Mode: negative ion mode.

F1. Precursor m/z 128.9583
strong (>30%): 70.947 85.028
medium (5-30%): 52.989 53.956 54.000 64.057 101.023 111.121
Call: Reads as inorganic or metal-containing ion. A better scan would help confirm this. Estimated probability 0.78. The spectrum may be mixed. Retention time: 1693 s. Collision energy 21.5.

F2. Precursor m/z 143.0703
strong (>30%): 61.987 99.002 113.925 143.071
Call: Reads as inorganic or metal-containing ion. A better scan would help confirm this. Estimated probability 0.78. The spectrum may be mixed. Retention time: 1695 s. Collision energy 21.5.

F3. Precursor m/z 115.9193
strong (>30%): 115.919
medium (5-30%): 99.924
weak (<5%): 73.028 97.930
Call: Reads as inorganic or metal-containing ion. A better scan would help confirm this. Estimated probability 0.78. Retention time: 1695 s. Collision energy 21.5.

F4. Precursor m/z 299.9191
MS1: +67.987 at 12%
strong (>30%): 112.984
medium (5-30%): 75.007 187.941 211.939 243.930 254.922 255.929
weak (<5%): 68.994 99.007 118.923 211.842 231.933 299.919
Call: Reads as inorganic or metal-containing ion. Estimated probability 0.80. Retention time: 1696 s. Collision energy 21.5.

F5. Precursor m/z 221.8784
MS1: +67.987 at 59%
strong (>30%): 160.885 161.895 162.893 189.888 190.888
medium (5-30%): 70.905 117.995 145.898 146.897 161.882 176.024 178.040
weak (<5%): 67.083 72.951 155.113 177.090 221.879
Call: Reads as inorganic or metal-containing ion. Estimated probability 0.80. Retention time: 1696 s. Collision energy 21.5.

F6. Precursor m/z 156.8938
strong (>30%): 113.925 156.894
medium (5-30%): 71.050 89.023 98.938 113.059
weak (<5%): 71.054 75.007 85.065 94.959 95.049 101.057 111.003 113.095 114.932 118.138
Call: Reads as inorganic or metal-containing ion. Estimated probability 0.80. The spectrum may be mixed. Retention time: 1696 s. Collision energy 21.5.

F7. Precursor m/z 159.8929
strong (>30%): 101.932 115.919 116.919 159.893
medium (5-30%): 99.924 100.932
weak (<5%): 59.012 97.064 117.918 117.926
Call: Reads as inorganic or metal-containing ion. Estimated probability 0.80. The spectrum may be mixed. Retention time: 1696 s. Collision energy 21.5.

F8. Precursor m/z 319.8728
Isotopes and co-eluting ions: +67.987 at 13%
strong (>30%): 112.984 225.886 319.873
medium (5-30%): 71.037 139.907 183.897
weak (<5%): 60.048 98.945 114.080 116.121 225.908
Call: Reads as inorganic or metal-containing ion. Estimated probability 0.80. Retention time: 1697 s. Collision energy 21.5.

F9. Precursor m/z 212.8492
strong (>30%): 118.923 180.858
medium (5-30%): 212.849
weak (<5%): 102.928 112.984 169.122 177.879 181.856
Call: Reads as inorganic or metal-containing ion. Estimated probability 0.80. The spectrum may be mixed. Retention time: 1697 s. Collision energy 21.5.

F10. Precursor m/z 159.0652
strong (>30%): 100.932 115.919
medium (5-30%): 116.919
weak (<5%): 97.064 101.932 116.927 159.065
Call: Reads as inorganic or metal-containing ion. Estimated probability 0.80. The spectrum may be mixed. Retention time: 1698 s. Collision energy 21.5.

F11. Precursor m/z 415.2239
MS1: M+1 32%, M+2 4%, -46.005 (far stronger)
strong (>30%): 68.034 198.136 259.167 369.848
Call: Ion formula probably C23H31N2O5-. Retention time: 1699 s. Collision energy 21.5.

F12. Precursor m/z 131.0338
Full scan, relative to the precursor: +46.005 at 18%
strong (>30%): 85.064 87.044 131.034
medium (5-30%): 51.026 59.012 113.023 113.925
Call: Precursor loses H2O to 113.023, CO2 to 87.044. Formula: undetermined. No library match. Retention time: 1699 s. Collision energy 21.5.

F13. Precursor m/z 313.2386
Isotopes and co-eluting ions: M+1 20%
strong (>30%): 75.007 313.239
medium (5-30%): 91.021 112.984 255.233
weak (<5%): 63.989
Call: Ion C18H33O4-, likely [M-H]- of C18H34O4; structure open. Some main peaks are unassigned, so the spectrum may be mixed. Retention time: 1699 s. Collision energy 21.5.

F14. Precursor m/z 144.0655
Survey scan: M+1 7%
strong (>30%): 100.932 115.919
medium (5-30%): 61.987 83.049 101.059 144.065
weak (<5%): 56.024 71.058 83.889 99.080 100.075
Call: Reads as inorganic or metal-containing ion. Estimated probability 0.80. Retention time: 1700 s. Collision energy 21.5.

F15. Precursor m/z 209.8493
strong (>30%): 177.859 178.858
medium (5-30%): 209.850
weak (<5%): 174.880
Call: Reads as inorganic or metal-containing ion. Estimated probability 0.80. Retention time: 1701 s. Collision energy 21.5.

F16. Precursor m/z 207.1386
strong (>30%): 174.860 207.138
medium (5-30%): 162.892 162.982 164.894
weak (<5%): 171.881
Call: Ion formula C13H19O2-; adduct and structure open. May be an in-source fragment. Some main peaks are unassigned, so the spectrum may be mixed. The spectrum may be mixed. Retention time: 1701 s. Collision energy 21.5.

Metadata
Organism or sample type: Solanum lycopersicum
Acquired on: Thermo Q Exactive Plus Orbitrap
Run details: extract: isopropanol/chloroform/methanol lipid extraction; method: C30 reversed phase, negative mode; material: roots; strain: Moneymaker; treatment: hypoxia (48 h waterlogging); chromatography: Reversed phase; Thermo Accucore C30 (150 x 2.1mm,2.6um)
Project: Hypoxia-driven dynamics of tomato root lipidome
